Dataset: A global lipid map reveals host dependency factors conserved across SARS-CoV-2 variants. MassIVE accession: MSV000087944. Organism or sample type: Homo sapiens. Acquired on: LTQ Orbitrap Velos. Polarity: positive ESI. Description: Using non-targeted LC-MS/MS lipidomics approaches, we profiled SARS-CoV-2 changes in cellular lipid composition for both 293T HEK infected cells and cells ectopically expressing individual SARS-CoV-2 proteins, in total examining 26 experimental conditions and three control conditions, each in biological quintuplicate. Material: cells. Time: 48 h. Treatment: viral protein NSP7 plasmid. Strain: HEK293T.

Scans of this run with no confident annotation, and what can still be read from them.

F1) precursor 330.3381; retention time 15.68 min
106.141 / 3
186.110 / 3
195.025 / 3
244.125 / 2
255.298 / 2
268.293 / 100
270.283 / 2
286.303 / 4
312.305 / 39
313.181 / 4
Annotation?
Composition C20H44NO2+; not identified further. Much of the strong signal is not assigned to this ion.

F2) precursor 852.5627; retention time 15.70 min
283.168 / 100 C12H28O5P+
570.600 / 18 C40H76N+
592.573 / 19
610.544 / 4 C37H72NO5+
What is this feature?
A weak lead: PI 34:2, C43H79O13P, [M+NH4]+. A better scan would help confirm this. (p = 0.66)

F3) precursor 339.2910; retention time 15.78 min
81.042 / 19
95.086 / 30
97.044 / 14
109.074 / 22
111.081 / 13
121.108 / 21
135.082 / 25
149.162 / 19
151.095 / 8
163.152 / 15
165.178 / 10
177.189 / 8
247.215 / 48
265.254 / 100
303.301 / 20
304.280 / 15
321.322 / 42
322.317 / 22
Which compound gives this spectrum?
C21H39O3+; most likely C21H38O3 as [M+H]+. No structure assigned. Much of the strong signal is not assigned to this ion.

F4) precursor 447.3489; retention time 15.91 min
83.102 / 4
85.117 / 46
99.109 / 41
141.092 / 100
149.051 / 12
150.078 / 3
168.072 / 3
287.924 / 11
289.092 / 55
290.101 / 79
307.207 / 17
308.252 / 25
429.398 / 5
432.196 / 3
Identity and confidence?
Composition C28H47O4+; not identified further. Much of the strong signal is not assigned to this ion.

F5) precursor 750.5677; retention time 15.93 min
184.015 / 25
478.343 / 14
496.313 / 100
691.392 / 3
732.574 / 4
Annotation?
Tentative composition C40H81NO9P+. A better scan would help confirm this.

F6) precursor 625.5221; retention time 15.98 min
91.055 / 30 C7H7+
93.070 / 25 C7H9+
95.086 / 55 C7H11+
97.102 / 19 C7H13+
105.070 / 20 C8H9+
107.086 / 16 C8H11+
109.102 / 28 C8H13+
117.070 / 19 C9H9+
119.086 / 29 C9H11+
121.102 / 16 C9H13+
123.117 / 15 C9H15+
131.086 / 28 C10H11+
133.102 / 18 C10H13+
145.102 / 17 C11H13+
159.118 / 16 C12H15+
201.165 / 16 C15H21+
341.307 / 100 C21H41O3+
625.522 / 54 precursor
What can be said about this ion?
Tentative composition C41H69O4+.

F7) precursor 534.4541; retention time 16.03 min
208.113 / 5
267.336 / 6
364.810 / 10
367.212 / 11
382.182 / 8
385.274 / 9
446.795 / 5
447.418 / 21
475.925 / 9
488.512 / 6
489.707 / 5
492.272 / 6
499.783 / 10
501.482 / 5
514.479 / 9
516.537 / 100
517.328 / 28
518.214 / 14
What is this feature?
Tentative composition C33H60NO4+. A better scan would help confirm this. Much of the strong signal is not assigned to this ion.

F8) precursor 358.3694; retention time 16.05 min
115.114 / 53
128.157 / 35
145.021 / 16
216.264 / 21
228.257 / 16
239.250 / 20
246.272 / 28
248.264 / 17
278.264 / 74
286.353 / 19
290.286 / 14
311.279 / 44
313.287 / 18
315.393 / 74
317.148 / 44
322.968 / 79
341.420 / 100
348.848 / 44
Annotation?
Tentative composition C22H48NO2+. Much of the strong signal is not assigned to this ion.

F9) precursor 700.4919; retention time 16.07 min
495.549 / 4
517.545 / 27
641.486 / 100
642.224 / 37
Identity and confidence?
Tentative composition C36H72NNaO8P+.

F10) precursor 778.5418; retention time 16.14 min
184.024 / 100 C7H6NO5+
207.957 / 19
570.611 / 10
571.586 / 6 C40H75O+
592.603 / 4
593.613 / 3
679.742 / 7
680.628 / 3
690.531 / 12
691.565 / 7
718.543 / 3
What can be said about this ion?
Probably PC 36:6, C44H76NO8P, as [M+H]+. (p = 0.77)

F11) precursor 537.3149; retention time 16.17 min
327.080 / 10 C18H16O4P+
397.158 / 44 C23H26O4P+
467.237 / 98 C28H36O4P+ (loss of C5H10)
537.316 / 100 precursor
Best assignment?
Tentative composition C33H46O4P+. (p = 0.81).
Chance of each structure for C33H45O4P [M+H]+: 0.36 tris[4-(2-methylbutan-2-yl)phenyl] phosphate, CCC(C)(C)c1ccc(OP(=O)(Oc2ccc(C(C)(C)CC)cc2)Oc2ccc(C(C)(C)CC)cc2)cc1; 0.10 tris[2-(2-methylbutan-2-yl)phenyl] phosphate, CCC(C)(C)c1ccccc1OP(=O)(Oc1ccccc1C(C)(C)CC)Oc1ccccc1C(C)(C)CC; 0.04 tris(2-pentylphenyl) phosphate, CCCCCc1ccccc1OP(=O)(Oc1ccccc1CCCCC)Oc1ccccc1CCCCC; 0.04 tris(4-pentylphenyl) phosphate, CCCCCc1ccc(OP(=O)(Oc2ccc(CCCCC)cc2)Oc2ccc(CCCCC)cc2)cc1; 0.46 something else

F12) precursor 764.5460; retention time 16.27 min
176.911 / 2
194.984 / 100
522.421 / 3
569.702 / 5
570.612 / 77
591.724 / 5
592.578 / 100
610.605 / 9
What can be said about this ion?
Tentative composition C40H79NO10P+. A better scan would help confirm this.

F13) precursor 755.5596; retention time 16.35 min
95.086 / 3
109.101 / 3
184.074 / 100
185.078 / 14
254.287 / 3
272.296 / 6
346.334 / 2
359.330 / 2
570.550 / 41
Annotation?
Candidate ion formulas, none certain: C45H75N2O7+ (score 0.20, explains 70%).

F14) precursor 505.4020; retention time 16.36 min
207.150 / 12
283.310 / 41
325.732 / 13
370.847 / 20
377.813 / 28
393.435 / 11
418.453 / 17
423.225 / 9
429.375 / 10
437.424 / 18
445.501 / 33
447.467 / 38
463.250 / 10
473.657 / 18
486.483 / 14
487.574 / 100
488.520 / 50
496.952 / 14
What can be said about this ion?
Tentative composition C30H53N2O4+. A better scan would help confirm this. Much of the strong signal is not assigned to this ion.

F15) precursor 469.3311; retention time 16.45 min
171.035 / 3
184.181 / 4
189.162 / 8
251.178 / 3
269.221 / 7
284.223 / 4
324.349 / 4
329.286 / 100 C23H37O+
348.819 / 10
356.428 / 3
364.273 / 3
367.271 / 5
371.392 / 8
372.328 / 3
395.345 / 3
419.653 / 3
451.367 / 46
452.441 / 25
Annotation?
Tentative composition C28H46NaO4+. A better scan would help confirm this. (p = 0.72)

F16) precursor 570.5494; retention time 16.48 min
93.070 / 4 C7H9+
95.086 / 31 C7H11+
96.092 / 3
97.102 / 7 C7H13+
107.086 / 4 C8H11+
109.102 / 18 C8H13+
111.118 / 5 C8H15+
121.102 / 12 C9H13+
123.117 / 10 C9H15+
135.117 / 13 C10H15+
137.133 / 5 C10H17+
149.133 / 6 C11H17+
158.193 / 3
207.213 / 3 C15H27+
225.222 / 19 C15H29O+
254.287 / 9
272.298 / 18
570.550 / 100 precursor
Best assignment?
Tentative composition C35H72NO4+. A better scan would help confirm this. (p = 0.70)

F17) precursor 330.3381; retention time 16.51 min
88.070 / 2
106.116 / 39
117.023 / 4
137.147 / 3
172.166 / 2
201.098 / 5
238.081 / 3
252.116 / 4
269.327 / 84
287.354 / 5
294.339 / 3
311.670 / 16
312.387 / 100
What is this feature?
Tentative composition C20H44NO2+. Much of the strong signal is not assigned to this ion.

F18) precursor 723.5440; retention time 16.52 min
540.550 / 13 C36H71NNa+
664.493 / 100
665.192 / 58
Which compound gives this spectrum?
Lipid SM 34:2;O2 (C39H77N2O6P, [M+Na]+); chains and positions are not fixed. A better scan would help confirm this. (p = 0.92)

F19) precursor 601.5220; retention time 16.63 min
93.070 / 34 C7H9+
95.086 / 52 C7H11+
97.065 / 8 C6H9O+
97.102 / 14 C7H13+
107.086 / 25 C8H11+
109.102 / 28 C8H13+
121.102 / 27 C9H13+
123.118 / 14 C9H15+
131.086 / 8 C10H11+
135.118 / 16 C10H15+
145.102 / 8 C11H13+
205.196 / 14 C15H25+
239.239 / 15 C16H31O+
271.244 / 9 C20H31+
313.276 / 100 C19H37O3+
341.307 / 16 C21H41O3+
367.285 / 8 C22H39O4+
601.523 / 64 precursor
What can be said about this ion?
Tentative composition C39H69O4+.

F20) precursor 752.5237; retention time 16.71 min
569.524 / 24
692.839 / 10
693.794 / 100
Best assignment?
Tentative composition C40H76NNaO8P+. Much of the strong signal is not assigned to this ion.

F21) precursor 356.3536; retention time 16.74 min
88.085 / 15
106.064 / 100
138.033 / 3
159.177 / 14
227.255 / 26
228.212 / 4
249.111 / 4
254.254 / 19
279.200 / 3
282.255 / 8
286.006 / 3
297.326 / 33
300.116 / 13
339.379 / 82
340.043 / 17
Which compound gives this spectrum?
Tentative composition C22H46NO2+.

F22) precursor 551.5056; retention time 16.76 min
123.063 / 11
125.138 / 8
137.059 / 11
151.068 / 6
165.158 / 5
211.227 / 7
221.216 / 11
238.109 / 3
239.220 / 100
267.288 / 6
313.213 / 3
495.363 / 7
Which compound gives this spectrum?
Composition C35H67O4+; not identified further. A better scan would help confirm this. Much of the strong signal is not assigned to this ion.

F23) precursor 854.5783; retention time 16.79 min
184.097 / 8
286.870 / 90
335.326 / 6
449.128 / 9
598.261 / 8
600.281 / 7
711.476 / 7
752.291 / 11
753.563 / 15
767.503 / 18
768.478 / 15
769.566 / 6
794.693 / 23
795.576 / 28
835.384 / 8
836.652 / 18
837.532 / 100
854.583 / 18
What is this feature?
Tentative composition C43H85NO13P+. A better scan would help confirm this.

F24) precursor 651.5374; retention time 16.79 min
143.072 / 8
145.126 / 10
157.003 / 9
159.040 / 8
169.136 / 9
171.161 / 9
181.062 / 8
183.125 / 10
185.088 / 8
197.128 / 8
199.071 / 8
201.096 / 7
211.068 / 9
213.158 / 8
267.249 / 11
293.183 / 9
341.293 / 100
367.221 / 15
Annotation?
Tentative composition C43H71O4+. A better scan would help confirm this. Much of the strong signal is not assigned to this ion.

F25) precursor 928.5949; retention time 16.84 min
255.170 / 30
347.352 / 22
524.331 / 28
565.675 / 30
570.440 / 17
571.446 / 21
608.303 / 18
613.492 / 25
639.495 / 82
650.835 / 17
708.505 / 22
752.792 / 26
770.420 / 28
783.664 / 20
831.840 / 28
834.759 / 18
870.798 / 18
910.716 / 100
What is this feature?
Tentative composition C49H87NO13P+. A better scan would help confirm this.
